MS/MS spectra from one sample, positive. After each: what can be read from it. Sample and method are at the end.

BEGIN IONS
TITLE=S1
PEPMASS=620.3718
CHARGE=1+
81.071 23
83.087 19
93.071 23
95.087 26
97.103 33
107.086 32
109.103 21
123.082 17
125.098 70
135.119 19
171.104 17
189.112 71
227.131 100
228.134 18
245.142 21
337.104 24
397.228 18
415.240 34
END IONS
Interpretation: Low-mass fragments fit 107.086 C8H11+. No confident formula. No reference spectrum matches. Retention time: 303 s.

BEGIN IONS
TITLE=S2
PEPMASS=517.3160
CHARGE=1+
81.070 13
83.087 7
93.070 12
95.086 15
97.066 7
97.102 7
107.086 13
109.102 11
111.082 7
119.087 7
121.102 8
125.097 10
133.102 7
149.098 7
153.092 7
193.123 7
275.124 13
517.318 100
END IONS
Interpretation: Low-mass fragments fit 107.086 C8H11+, 95.086 C7H11+, 93.070 C7H9+, 81.070 C6H9+. No confident formula. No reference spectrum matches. Retention time: 303 s.

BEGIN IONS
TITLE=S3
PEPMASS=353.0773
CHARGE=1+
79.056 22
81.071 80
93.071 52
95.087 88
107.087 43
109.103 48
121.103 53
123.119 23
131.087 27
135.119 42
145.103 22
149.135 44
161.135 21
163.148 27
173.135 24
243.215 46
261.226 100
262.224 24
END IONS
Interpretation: No confident formula. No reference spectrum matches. Retention time: 303 s.

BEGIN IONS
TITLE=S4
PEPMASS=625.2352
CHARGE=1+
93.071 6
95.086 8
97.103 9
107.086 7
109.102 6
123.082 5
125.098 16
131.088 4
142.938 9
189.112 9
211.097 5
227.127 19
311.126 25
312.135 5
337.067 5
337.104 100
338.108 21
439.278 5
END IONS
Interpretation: Low-mass fragments fit 109.102 C8H13+, 107.086 C8H11+, 95.086 C7H11+. No confident formula. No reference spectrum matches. Retention time: 304 s.

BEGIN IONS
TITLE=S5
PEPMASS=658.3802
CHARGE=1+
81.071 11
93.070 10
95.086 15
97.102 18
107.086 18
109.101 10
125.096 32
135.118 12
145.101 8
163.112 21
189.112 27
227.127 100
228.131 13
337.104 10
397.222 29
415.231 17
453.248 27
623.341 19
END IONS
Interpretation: Low-mass fragments fit 145.101 C11H13+, 109.101 C8H13+, 107.086 C8H11+, 97.102 C7H13+, 95.086 C7H11+, 93.070 C7H9+. No confident formula. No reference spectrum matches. Retention time: 305 s.

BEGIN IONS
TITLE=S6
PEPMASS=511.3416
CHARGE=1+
81.070 4 C6H9+
93.070 3 C7H9+
95.086 4 C7H11+
97.102 3 C7H13+
99.045 4 C5H7O2+
107.086 5 C8H11+
109.067 2
109.101 5 C8H13+
119.086 3 C9H11+
121.102 3 C9H13+
123.081 4
125.096 6
127.113 4
149.098 2
151.114 2
209.156 2
467.261 22
511.340 100 C30H48NaO5+ precursor
END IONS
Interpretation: Best ion formula, uncertain: C30H48NaO5+. (p = 0.62). Retention time: 305 s.

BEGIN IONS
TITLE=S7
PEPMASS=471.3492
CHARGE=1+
81.070 51 C6H9+
89.060 70
93.070 47 C7H9+
95.086 64 C7H11+
107.086 63 C8H11+
109.101 59 C8H13+
121.103 38
123.118 29
125.096 36
133.086 43
137.134 53
155.143 51 C10H19O+
212.165 35
228.160 27
435.327 30 C30H43O2+
453.336 100 C30H45O3+
454.342 54
471.350 78 C30H47O4+ precursor
END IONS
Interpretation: Ion C30H47O4+, likely [M+H]+ of C30H46O4; structure open. (p = 0.89). Retention time: 305 s.

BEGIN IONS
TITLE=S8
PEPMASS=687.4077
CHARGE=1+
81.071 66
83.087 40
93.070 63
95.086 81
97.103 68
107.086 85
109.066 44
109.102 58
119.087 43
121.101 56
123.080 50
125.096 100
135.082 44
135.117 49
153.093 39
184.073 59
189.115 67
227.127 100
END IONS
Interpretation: Low-mass fragments fit 135.117 C10H15+, 121.101 C9H13+, 109.102 C8H13+, 107.086 C8H11+, 95.086 C7H11+, 93.070 C7H9+. No confident formula. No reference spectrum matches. Retention time: 306 s.

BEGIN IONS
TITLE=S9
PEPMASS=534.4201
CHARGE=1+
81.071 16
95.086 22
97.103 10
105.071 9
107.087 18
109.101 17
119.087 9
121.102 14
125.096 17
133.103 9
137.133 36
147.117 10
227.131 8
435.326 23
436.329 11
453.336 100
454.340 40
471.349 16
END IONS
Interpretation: Low-mass fragments fit 147.117 C11H15+, 137.133 C10H17+, 121.102 C9H13+, 109.101 C8H13+, 95.086 C7H11+, 81.071 C6H9+. No confident formula. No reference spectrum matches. Retention time: 307 s.

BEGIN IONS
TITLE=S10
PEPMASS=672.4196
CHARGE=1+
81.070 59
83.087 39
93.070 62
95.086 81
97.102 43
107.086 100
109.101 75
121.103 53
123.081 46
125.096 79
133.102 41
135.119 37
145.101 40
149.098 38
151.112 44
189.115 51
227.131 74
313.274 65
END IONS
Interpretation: Low-mass fragments fit 145.101 C11H13+, 133.102 C10H13+, 109.101 C8H13+, 107.086 C8H11+, 97.102 C7H13+, 95.086 C7H11+, 93.070 C7H9+, 81.070 C6H9+. No confident formula. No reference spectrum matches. Retention time: 308 s.

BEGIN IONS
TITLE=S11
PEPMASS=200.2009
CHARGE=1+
81.071 1
83.087 3
88.076 13 C4H10NO+
95.087 2
97.103 2
100.077 2
102.092 7 C5H12NO+
107.087 1
109.103 2
114.057 2
116.107 3 C6H14NO+
127.113 1
128.145 1
128.952 2
130.124 1
145.103 1
146.963 1
200.201 100 C12H26NO+ precursor
END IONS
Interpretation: Tentatively Dodecanamide, CCCCCCCCCCCC(N)=O or a related isomer (C12H25NO, [M+H]+). This scan alone may not settle the call. (p = 0.70). Retention time: 308 s.
Structure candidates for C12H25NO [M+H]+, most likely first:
- 0.70 Dodecanamide, CCCCCCCCCCCC(N)=O
- 0.30 none of these

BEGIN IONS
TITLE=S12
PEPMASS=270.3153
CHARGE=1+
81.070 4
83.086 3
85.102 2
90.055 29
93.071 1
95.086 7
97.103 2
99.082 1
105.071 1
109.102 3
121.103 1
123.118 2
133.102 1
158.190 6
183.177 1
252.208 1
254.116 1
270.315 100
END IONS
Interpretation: Composition C18H40N+; not identified further. Retention time: 308 s.

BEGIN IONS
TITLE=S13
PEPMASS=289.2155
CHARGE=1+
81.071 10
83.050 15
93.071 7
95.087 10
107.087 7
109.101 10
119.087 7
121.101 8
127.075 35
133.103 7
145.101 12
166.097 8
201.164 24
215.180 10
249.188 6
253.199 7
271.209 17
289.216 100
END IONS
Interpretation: Composition C19H29O2+; not identified further. Retention time: 309 s.

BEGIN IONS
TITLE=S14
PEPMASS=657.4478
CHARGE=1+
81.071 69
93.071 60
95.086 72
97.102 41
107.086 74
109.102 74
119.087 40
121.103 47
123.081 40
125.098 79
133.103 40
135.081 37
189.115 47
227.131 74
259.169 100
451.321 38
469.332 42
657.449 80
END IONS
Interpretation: Low-mass fragments fit 135.081 C9H11O+, 109.102 C8H13+, 107.086 C8H11+, 97.102 C7H13+, 95.086 C7H11+, 81.071 C6H9+. No confident formula. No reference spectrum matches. Retention time: 310 s.

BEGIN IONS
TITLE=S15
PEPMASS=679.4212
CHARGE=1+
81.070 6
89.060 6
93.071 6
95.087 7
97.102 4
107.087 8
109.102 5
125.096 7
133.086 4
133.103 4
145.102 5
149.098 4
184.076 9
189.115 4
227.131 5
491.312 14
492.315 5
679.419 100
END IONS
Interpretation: Low-mass fragments fit 145.102 C11H13+, 133.086 C6H13O3+, 109.102 C8H13+, 93.071 C7H9+, 89.060 C4H9O2+, 81.070 C6H9+. Possible markers: 133.086 (polyethylene glycol unit), 89.060 (polyethylene glycol unit). No confident formula. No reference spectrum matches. Retention time: 310 s.

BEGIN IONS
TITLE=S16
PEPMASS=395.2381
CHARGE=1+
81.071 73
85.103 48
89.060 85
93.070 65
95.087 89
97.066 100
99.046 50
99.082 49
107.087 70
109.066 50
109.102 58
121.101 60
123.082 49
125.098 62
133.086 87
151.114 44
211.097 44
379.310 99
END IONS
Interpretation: Low-mass fragments fit 133.086 C6H13O3+, 121.101 C9H13+, 109.102 C8H13+, 93.070 C7H9+, 89.060 C4H9O2+, 81.071 C6H9+. Possible markers: 133.086 (polyethylene glycol unit), 89.060 (polyethylene glycol unit). No confident formula. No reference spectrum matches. Retention time: 310 s.

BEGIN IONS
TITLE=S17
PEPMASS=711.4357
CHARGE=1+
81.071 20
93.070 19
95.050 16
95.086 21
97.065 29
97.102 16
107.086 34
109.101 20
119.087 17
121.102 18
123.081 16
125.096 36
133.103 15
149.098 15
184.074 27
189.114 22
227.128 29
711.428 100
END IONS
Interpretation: Low-mass fragments fit 121.102 C9H13+, 109.101 C8H13+, 107.086 C8H11+, 97.102 C7H13+, 97.065 C6H9O+, 95.086 C7H11+, 95.050 C6H7O+, 93.070 C7H9+. No confident formula. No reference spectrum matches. Retention time: 312 s.

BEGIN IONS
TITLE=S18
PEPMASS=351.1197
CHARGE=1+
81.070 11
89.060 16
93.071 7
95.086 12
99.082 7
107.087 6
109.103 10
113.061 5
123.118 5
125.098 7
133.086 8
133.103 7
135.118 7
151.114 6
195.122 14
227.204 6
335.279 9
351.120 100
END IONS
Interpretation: Low-mass fragments fit 133.086 C6H13O3+, 95.086 C7H11+, 89.060 C4H9O2+, 81.070 C6H9+. Possible markers: 133.086 (polyethylene glycol unit), 89.060 (polyethylene glycol unit). No confident formula. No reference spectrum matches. Retention time: 313 s.

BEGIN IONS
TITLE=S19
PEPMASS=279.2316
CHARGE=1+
81.070 95 C6H9+
83.086 11 C6H11+
93.070 14 C7H9+
95.086 100 C7H11+
96.089 9
107.086 14 C8H11+
109.101 41 C8H13+
121.101 13 C9H13+
123.117 27 C9H15+
135.117 13 C10H15+
137.133 18 C10H17+
149.023 19
149.132 8 C11H17+
173.132 10
195.080 8
223.075 15
251.070 9
279.231 36 C18H31O2+ precursor
END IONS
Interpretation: Probably FA 18:3, C18H30O2, as [M+H]+. (p = 0.82). Retention time: 313 s.

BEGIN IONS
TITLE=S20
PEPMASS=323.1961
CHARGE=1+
81.070 8 C6H9+
95.086 11 C7H11+
98.984 5 H4O4P+
99.081 5 C6H11O+
107.087 5
109.102 7 C8H13+
121.101 7 C9H13+
137.000 100 C3H6O4P+
138.981 8
155.010 14 C3H8O5P+
156.990 26
193.062 5 C7H14O4P+
211.073 25 C7H16O5P+
213.055 11
267.135 8 C11H24O5P+
305.216 5
307.231 6
307.268 7
END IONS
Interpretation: [M+H]+ of C15H31O5P; best candidate, uncertain: butyl 3-dibutoxyphosphorylpropanoate, CCCCOC(=O)CCP(=O)(OCCCC)OCCCC. This scan alone may not settle the call. (p = 0.55). Retention time: 314 s.
Structure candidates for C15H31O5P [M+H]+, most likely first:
- 0.55 butyl 3-dibutoxyphosphorylpropanoate, CCCCOC(=O)CCP(=O)(OCCCC)OCCCC
- 0.45 none of these

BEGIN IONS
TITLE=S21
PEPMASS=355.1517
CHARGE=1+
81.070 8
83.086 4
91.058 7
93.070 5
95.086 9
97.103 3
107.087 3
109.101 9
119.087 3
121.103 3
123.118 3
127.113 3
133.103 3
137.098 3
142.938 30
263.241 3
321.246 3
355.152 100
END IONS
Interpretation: Low-mass fragments fit 109.101 C8H13+, 95.086 C7H11+, 93.070 C7H9+, 83.086 C6H11+, 81.070 C6H9+. No confident formula. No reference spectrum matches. Retention time: 315 s.

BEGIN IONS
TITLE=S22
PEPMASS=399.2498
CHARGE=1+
81.070 7 C6H9+
83.086 28 C6H11+
89.060 20 C4H9O2+
98.985 15 H4O4P+
101.098 35
109.102 10 C8H13+
125.098 9
133.088 7
142.938 21
143.010 16 C2H8O5P+
151.097 11 C6H15O4+
199.073 100 C6H16O5P+
200.077 7
296.294 21
297.298 6
299.161 42 C12H28O6P+ (*OP(=O)(OCCOCCCC)OCCOCCCC)
300.165 6
399.249 6 C18H40O7P+ precursor
END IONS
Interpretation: Likely Tri(butoxyethyl)phosphate, CCCCOCCOP(=O)(OCCOCCCC)OCCOCCCC (C18H39O7P, [M+H]+). Likely class: Organic phosphoric acids and derivatives. (p = 0.88). Retention time: 321 s.
Structure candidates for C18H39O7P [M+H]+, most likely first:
- 0.88 Tri(butoxyethyl)phosphate, CCCCOCCOP(=O)(OCCOCCCC)OCCOCCCC
- 0.12 none of these

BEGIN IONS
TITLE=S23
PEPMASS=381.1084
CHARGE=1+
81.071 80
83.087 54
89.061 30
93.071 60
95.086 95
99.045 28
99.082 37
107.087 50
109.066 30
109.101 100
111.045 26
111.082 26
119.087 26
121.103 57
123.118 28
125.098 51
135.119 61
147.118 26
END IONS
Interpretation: Low-mass fragments fit 109.101 C8H13+, 95.086 C7H11+. No confident formula. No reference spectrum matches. Retention time: 321 s.

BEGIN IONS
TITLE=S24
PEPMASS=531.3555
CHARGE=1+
81.070 18 C6H9+
83.086 20 C6H11+
89.060 20 C4H9O2+
95.086 18 C7H11+
97.102 65 C7H13+
107.086 23 C8H11+
109.102 22 C8H13+
125.096 100
127.112 33 C8H15O+
189.112 87 C9H17O4+
201.148 29
227.128 79 C12H19O4+
245.138 42 C12H21O5+
343.248 35 C19H35O5+
369.227 37 C20H33O6+
371.243 49 C20H35O6+
387.238 35 C20H35O7+
513.342 31 C28H49O8+
END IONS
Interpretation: Best ion formula, uncertain: C28H51O9+. Retention time: 322 s.

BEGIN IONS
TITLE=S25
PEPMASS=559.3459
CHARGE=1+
83.086 18 C6H11+
85.102 17 C6H13+
89.060 66 C4H9O2+
97.102 51 C7H13+
107.087 22
109.101 17 C8H13+
125.096 76
127.112 20 C8H15O+
133.086 37 C6H13O3+
189.112 76 C9H17O4+
227.128 100 C12H19O4+
228.131 16
371.243 60 C20H35O6+
372.246 16
397.221 34 C21H33O7+
415.232 26 C21H35O8+
541.338 21 C29H49O9+
559.340 23
END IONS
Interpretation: Best ion formula, uncertain: C29H51O10+. Retention time: 323 s.

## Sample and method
Source given for the study: drinking fountain
MS platform: Q Exactive
Preparation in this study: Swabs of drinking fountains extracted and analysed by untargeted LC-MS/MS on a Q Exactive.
Material: drinking fountain swab
Setting: public drinking fountain
Data set: Wide MS Course Human Habitat Group 5
